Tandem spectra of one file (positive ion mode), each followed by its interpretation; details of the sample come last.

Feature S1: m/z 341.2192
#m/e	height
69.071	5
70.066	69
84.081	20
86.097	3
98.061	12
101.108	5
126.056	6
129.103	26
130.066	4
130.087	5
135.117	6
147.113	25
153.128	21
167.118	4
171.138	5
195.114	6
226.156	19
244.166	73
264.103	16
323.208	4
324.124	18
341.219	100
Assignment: Fragments: 244.166 C11H22N3O3+, 147.113 C6H15N2O2+, 129.103 C6H13N2O+, 70.066 C4H8N+. Likely prolylprolyllysine, NCCCCC(NC(=O)C1CCCN1C(=O)C1CCCN1)C(=O)O or a close isomer (C16H28N4O4, [M+H]+). Retention time: 235 s.
Ranked candidates for C16H28N4O4 [M+H]+: prolylprolyllysine, NCCCCC(NC(=O)C1CCCN1C(=O)C1CCCN1)C(=O)O, p=30% | not listed, p=70%

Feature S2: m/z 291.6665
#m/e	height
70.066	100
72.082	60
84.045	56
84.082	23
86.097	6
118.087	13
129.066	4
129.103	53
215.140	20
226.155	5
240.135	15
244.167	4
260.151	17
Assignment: By mass alone: 86.097 C5H12N+, 84.082 C5H10N+, 84.045 C4H6NO+. Often a marker: 84.082 (lysine or pipecolate immonium), 84.045 (glutamate or glutamine fragment); isomers are possible. Retention time: 239 s.

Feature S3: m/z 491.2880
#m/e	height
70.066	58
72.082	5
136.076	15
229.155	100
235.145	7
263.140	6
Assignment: Fragments: 263.140 C14H19N2O3+, 235.145 C13H19N2O2+, 229.155 C11H21N2O3+, 136.076 C8H10NO+, 72.082 C4H10N+, 70.066 C4H8N+. Ion formula probably C25H39N4O6+. Retention time: 261 s.

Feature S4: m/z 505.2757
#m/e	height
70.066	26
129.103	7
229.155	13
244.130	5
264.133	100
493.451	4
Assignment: Ion C22H38N6NaO6+, likely [2M+Na]+ of C11H19N3O3; structure open. This ion alone may not settle the call. Retention time: 295 s.

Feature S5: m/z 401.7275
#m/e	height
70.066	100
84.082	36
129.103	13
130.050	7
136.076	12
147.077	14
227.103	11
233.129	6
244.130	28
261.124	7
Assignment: By mass alone: 147.077 C5H11N2O3+, 129.103 C6H13N2O+, 84.082 C5H10N+. Often a marker: 84.082 (lysine or pipecolate immonium); isomers are possible. Retention time: 296 s.

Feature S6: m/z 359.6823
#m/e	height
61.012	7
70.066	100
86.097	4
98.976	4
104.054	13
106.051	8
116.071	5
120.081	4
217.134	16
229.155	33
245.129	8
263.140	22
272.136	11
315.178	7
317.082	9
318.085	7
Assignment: By mass alone: 116.071 C5H10NO2+, 106.051 C3H8NO3+. Retention time: 319 s.

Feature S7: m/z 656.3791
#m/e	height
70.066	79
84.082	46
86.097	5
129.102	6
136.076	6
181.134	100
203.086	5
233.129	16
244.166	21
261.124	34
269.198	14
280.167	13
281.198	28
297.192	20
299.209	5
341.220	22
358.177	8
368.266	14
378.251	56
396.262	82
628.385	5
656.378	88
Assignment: By mass alone: 136.076 C8H10NO+, 129.102 C6H13N2O+, 84.082 C5H10N+. Often a marker: 84.082 (lysine or pipecolate immonium); isomers are possible. Retention time: 312 s.

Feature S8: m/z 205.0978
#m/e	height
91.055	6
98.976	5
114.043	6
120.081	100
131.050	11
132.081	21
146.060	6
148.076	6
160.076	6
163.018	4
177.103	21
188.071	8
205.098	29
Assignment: Fragment formulas: 177.103 C10H13N2O+, 132.081 C9H10N+, 120.081 C8H10N+. Tentatively O=C1CNC(=O)C(Cc2ccccc2)N1 or a related isomer (C11H12N2O2, [M+H]+). Retention time: 317 s.
Ranked candidates for C11H12N2O2 [M+H]+: O=C1CNC(=O)C(Cc2ccccc2)N1, p=56% | not listed, p=44%

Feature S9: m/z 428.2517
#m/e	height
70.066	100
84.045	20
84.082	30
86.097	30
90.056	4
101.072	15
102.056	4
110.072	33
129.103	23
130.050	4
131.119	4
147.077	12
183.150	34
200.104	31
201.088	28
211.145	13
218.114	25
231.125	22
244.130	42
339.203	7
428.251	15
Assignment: Assigned ions: 244.130 C10H18N3O4+, 70.066 C4H8N+. Tentatively CCC(C)C(NC(=O)C1CCCN1)C(=O)NC(CCC(N)=O)C(=O)NC(C)C(=O)O or a related isomer (C19H33N5O6, [M+H]+). Retention time: 233 s.
Ranked candidates for C19H33N5O6 [M+H]+: CCC(C)C(NC(=O)C1CCCN1)C(=O)NC(CCC(N)=O)C(=O)NC(C)C(=O)O, p=23% | CC(C)CC(NC(=O)C1CCCN1)C(=O)NC(CCC(N)=O)C(=O)NC(C)C(=O)O, p=13% | not listed, p=64%

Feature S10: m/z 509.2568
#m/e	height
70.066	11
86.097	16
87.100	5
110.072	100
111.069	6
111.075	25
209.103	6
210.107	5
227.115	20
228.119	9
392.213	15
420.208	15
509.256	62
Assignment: Ion C22H34N7O7+, likely [M+H]+ of C22H33N7O7; structure open. The selected precursor is its M+1 isotope peak. Retention time: 319 s.

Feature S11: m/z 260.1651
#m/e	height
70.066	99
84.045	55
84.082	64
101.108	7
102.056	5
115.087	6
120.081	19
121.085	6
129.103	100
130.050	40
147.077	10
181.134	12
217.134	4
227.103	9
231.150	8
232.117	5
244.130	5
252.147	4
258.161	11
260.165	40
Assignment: Peaks explained: 84.082 C5H10N+, 70.066 C4H8N+. Ion C16H22NO2+, likely [M+H]+ of C16H21NO2; structure open. Retention time: 263 s.

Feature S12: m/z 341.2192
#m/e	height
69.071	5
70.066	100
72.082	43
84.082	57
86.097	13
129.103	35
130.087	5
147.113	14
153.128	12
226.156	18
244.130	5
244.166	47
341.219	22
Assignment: Fragment formulas: 244.166 C11H22N3O3+, 226.156 C11H20N3O2+, 129.103 C6H13N2O+, 84.082 C5H10N+, 72.082 C4H10N+, 70.066 C4H8N+. Likely prolylprolyllysine, NCCCCC(NC(=O)C1CCCN1C(=O)C1CCCN1)C(=O)O or a close isomer (C16H28N4O4, [M+H]+). Retention time: 316 s.
Ranked candidates for C16H28N4O4 [M+H]+: prolylprolyllysine, NCCCCC(NC(=O)C1CCCN1C(=O)C1CCCN1)C(=O)O, p=30% | not listed, p=70%

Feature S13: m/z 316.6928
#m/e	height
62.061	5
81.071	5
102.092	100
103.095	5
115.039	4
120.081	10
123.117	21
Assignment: By mass alone: 102.092 C5H12NO+, 81.071 C6H9+. Retention time: 293 s.

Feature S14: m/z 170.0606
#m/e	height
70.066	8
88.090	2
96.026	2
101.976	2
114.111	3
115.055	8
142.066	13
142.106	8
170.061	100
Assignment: Assigned ions: 142.066 C10H8N+, 115.055 C9H7+. The ion is C11H8NO+. Retention time: 241 s.

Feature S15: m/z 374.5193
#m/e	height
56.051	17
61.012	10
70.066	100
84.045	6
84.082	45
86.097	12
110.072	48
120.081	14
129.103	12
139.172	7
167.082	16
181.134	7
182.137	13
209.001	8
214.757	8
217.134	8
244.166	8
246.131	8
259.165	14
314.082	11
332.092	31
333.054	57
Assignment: By mass alone: 167.082 C8H11N2O2+, 120.081 C8H10N+, 110.072 C5H8N3+. Often a marker: 110.072 (histidine immonium); isomers are possible. Retention time: 260 s.

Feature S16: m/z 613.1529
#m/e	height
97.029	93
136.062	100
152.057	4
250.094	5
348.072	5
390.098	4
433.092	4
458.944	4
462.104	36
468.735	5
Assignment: Peaks explained: 136.062 C5H6N5+, 97.029 C5H5O2+. Ion C20H26N10O11P+, likely [M+H]+ of C20H25N10O11P; structure open. Retention time: 250 s.
Ranked candidates for C20H25N10O11P [M+H]+: Nc1nc2c(ncn2C2OC(CO)C(OP(=O)(O)OCC3OC(n4cnc5c(N)ncnc54)C(O)C3O)C2O)c(=O)[nH]1, p=14% | Nc1nc2c(ncn2C2OC(CO)C(O)C2OP(=O)(O)OCC2OC(n3cnc4c(N)ncnc43)C(O)C2O)c(=O)[nH]1, p=10% | Nc1nc2c(ncn2C2OC(COP(=O)(O)OC3C(CO)OC(n4cnc5c(N)ncnc54)C3O)C(O)C2O)c(=O)[nH]1, p=8% | not listed, p=68%

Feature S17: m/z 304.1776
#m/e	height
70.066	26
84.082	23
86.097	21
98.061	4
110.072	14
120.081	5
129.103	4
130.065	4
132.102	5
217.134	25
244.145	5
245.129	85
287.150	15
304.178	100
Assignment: Peaks explained: 287.150 C15H19N4O2+, 245.129 C14H17N2O2+, 217.134 C13H17N2O+, 86.097 C5H12N+, 84.082 C5H10N+, 70.066 C4H8N+. Tentatively N=C(N)NCCCC1NC(=O)C(Cc2ccccc2)NC1=O or a related isomer (C15H21N5O2, [M+H]+). Retention time: 272 s.
Ranked candidates for C15H21N5O2 [M+H]+: N=C(N)NCCCC1NC(=O)C(Cc2ccccc2)NC1=O, p=32% | CC1(CCNC(=N)N)NC(=O)C(Cc2ccccc2)NC1=O (in silico), p=3% | not listed, p=65%

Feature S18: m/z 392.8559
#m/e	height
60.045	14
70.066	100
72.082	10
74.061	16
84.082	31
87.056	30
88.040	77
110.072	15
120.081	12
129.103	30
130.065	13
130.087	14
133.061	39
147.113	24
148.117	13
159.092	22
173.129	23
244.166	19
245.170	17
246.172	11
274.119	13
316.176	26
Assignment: By mass alone: 129.103 C6H13N2O+, 88.040 C3H6NO2+, 87.056 C3H7N2O+. Retention time: 258 s.

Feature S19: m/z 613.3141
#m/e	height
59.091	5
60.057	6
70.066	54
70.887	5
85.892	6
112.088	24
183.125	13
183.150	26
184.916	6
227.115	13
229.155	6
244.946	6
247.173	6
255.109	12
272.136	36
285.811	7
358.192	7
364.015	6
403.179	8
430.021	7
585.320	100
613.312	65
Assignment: Mass differences fit CO to 585.320. By mass alone: 112.088 C5H10N3+. Retention time: 318 s.

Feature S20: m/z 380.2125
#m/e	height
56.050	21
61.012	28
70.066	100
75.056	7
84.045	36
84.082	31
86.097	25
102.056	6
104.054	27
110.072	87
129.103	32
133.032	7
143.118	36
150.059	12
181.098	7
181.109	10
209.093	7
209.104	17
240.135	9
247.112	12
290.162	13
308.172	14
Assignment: By mass alone: 143.118 C7H15N2O+, 129.103 C6H13N2O+, 110.072 C5H8N3+. Often a marker: 110.072 (histidine immonium); isomers are possible. Retention time: 261 s.

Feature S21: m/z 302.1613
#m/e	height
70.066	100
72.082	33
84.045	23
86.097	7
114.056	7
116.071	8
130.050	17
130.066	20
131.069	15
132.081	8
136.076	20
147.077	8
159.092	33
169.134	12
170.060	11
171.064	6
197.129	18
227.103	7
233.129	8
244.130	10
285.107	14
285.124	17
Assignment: By mass alone: 159.092 C10H11N2+, 130.066 C9H8N+, 84.045 C4H6NO+. Often a marker: 159.092 (tryptophan immonium), 130.066 (indole methylene), 84.045 (glutamate or glutamine fragment); isomers are possible. Retention time: 321 s.

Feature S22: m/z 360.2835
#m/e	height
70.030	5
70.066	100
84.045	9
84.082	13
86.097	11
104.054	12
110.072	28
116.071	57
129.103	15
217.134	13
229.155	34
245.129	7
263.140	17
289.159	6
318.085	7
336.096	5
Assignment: By mass alone: 129.103 C6H13N2O+, 116.071 C5H10NO2+, 110.072 C5H8N3+. Often a marker: 110.072 (histidine immonium); isomers are possible. Retention time: 303 s.

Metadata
Organism or sample type: Pseudomonas frederiksbergensis
MS platform: Q Exactive
Preparation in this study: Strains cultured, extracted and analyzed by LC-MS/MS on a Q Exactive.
This injection: strain: OS210
Dataset: Tiny Earth JGI strains Batch 1
Accession: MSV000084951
